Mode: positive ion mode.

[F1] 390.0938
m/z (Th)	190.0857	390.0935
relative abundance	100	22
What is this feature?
[M+Na]+ of C20H17NO6; probably Bicuculline, CN1CCc2cc3c(cc2C1C1OC(=O)c2c1ccc1c2OCO1)OCO3 or a near isomer. Another ion of the same compound would help confirm this. Confidence 0.89.

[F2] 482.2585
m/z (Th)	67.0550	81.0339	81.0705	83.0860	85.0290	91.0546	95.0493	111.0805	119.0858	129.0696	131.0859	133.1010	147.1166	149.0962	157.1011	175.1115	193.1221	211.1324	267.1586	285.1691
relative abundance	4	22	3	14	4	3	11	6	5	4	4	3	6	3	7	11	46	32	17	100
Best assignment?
Peaks explained: 211.1324 C12H19O3+, 193.1221 C12H17O2+, 81.0339 C5H5O+. Likely formula C21H36O11 ([M+NH4]+, ion C21H40NO11+). Confidence 0.98.

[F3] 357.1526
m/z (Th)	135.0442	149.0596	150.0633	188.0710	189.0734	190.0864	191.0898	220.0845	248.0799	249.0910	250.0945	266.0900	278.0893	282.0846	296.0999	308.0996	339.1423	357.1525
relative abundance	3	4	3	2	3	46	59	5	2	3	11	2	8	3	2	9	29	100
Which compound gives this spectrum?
Losses from the precursor: H2O to 339.1423. Formula: undetermined. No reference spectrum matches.

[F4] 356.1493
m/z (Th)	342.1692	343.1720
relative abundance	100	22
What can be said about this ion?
Tentative composition C20H22NO5+. Some main peaks are unassigned, so the spectrum may be mixed.

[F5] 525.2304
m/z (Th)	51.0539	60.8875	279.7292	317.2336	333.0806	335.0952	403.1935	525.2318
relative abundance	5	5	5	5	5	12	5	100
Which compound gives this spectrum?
Tentative composition C24H38NaO11+. Confidence 0.72.
Ranked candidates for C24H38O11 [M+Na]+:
- 22% Eriojaposide A, CC1=CC(=O)CC(C)(C)C1C=CC(C)OC1OC(COC2OCC(O)C(O)C2O)C(O)C(O)C1O
- 10% 3-Oxo-alpha-ionol 9-[apiosyl-(1->6)-glucoside], CC1=CC(=O)CC(C)(C)C1C=CC(C)OC1OC(COC2OCC(O)(CO)C2O)C(O)C(O)C1O
- 9% CC(=O)C=CC1=C(C)C(OC2OC(COC3OC(CO)C(O)C3O)C(O)C(O)C2O)CCC1(C)C
- 8% CC1=CC(=O)CC(C)(C)C1C=CC(C)OC1OC(COC2OC(CO)C(O)C2O)C(O)C(O)C1O
- 5% CC1=CC(=O)CC(C)(C)C1C=CC(C)OC1OC(CO)C(O)C(O)C1OC1OCC(O)(CO)C1O
- 46% other

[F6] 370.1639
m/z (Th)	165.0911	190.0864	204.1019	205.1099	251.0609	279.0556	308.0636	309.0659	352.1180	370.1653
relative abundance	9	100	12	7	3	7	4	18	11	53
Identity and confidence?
Ranked ion formulas (unconfirmed): C21H24NO5+ 0.74. If right, neutral C21H23NO5, [M+H]+. Assuming C21H24NO5+: fragment formulas: 204.1019 C12H14NO2+, 190.0864 C11H12NO2+, 165.0911 C10H13O2+. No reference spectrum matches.

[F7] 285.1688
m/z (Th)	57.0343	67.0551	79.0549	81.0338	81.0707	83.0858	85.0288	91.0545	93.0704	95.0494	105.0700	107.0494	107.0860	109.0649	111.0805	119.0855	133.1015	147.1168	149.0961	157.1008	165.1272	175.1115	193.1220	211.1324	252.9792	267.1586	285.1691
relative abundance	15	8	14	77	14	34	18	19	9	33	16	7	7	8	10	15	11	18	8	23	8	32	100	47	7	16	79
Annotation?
Losses from the precursor: H2O to 267.1586. Likely formula C15H24O5 ([M+H]+, ion C15H25O5+). Likely class: Fatty Acyls. Confidence 0.72.
Ranked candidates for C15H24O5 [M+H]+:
- 11% O=C(CCCCCCCc1ccco1)OCC(O)CO (in silico)
- 10% CCC=CCC1C(=O)CCC1CC(=O)OCC(O)CO
- 79% other

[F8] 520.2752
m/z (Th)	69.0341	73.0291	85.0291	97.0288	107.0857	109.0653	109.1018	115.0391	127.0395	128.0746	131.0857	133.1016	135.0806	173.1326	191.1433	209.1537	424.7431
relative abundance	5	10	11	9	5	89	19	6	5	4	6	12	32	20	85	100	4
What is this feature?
[M+NH4]+ of C24H38O11; a weak lead is CC1=C(C=CC(C)OC2OC(CO)C(O)C(O)C2OC2OCC(O)(CO)C2O)C(C)(C)CC(=O)C1 or something close to it. Likely class: Fatty Acyls. Confidence 0.57.
Ranked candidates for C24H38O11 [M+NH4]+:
- 16% CC1=C(C=CC(C)OC2OC(CO)C(O)C(O)C2OC2OCC(O)(CO)C2O)C(C)(C)CC(=O)C1
- 12% CC(=O)C=CC1=C(C)CC(OC2OC(COC3OCC(O)(CO)C3O)C(O)C(O)C2O)CC1(C)C
- 3% Eriojaposide A, CC1=CC(=O)CC(C)(C)C1C=CC(C)OC1OC(COC2OCC(O)C(O)C2O)C(O)C(O)C1O
- 69% other
